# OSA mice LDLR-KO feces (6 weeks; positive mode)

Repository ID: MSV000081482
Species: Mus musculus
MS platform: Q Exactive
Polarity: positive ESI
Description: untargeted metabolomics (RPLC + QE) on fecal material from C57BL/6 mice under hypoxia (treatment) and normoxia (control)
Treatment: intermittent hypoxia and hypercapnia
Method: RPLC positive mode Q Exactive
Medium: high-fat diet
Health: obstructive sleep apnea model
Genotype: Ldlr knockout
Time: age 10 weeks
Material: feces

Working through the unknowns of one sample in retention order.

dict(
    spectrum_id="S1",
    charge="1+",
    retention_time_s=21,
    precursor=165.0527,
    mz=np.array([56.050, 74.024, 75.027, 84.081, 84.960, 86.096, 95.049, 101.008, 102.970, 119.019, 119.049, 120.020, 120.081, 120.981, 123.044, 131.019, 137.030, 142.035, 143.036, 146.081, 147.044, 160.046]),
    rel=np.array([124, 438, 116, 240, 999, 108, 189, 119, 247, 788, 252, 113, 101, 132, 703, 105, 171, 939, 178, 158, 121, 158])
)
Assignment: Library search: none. Formula: undetermined. By mass alone: 74.024 C2H4NO2+, 56.050 C3H6N+.

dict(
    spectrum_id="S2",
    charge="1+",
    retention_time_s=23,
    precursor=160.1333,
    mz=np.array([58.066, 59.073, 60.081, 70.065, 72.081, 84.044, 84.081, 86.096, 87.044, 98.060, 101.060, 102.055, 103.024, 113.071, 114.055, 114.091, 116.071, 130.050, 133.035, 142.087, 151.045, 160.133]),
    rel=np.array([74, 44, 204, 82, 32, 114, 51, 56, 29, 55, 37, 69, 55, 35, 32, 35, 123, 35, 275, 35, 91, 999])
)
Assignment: Ion formula C8H18NO2+; adduct and structure open. (p = 1.00).
Annotated peaks: m/z 58.066 C3H8N+ (loss of C5H10O2) | m/z 60.081 C3H10N+ (loss of C5H8O2) | m/z 70.065 C4H8N+ (loss of C4H10O2) | m/z 72.081 C4H10N+ (loss of C4H8O2) | m/z 84.044 C4H6NO+ (loss of C4H12O) | m/z 84.081 C5H10N+ (loss of C3H8O2) | m/z 86.096 C5H12N+ (loss of C3H6O2) | m/z 87.044 C4H7O2+ (loss of C4H11N) | m/z 98.060 C5H8NO+ (loss of C3H10O) | m/z 101.060 C5H9O2+ (loss of C3H9N) | m/z 102.055 C4H8NO2+ (loss of C4H10) | m/z 114.091 C6H12NO+ (loss of C2H6O) | m/z 116.071 C5H10NO2+ (loss of C3H8) | m/z 160.133 C8H18NO2+ (precursor)

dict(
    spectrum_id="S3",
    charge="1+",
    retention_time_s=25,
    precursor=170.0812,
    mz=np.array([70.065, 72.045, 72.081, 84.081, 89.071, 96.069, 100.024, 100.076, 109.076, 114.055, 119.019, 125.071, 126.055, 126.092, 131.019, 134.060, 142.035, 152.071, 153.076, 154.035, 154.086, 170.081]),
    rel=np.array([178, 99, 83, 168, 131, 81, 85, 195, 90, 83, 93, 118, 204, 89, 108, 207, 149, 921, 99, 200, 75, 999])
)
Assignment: Likely formula C8H11NO3 ([M+H]+, ion C8H12NO3+). (p = 0.90).
Candidates for C8H11NO3 [M+H]+, with the chance of each: pyridoxine, Cc1ncc(CO)c(CO)c1O (0.10) | other (0.90)
Annotated peaks: m/z 70.065 C4H8N+ (loss of C4H4O3) | m/z 72.045 C3H6NO+ (loss of C5H6O2) | m/z 72.081 C4H10N+ (loss of C4H2O3) | m/z 84.081 C5H10N+ (loss of C3H2O3) | m/z 100.076 C5H10NO+ (loss of C3H2O2) | m/z 114.055 C5H8NO2+ (loss of C3H4O) | m/z 126.055 C6H8NO2+ (loss of C2H4O) | m/z 126.092 C7H12NO+ (loss of CO2) | m/z 134.060 C8H8NO+ (loss of 2 H2O) | m/z 152.071 C8H10NO2+ (loss of H2O) | m/z 170.081 C8H12NO3+ (precursor)
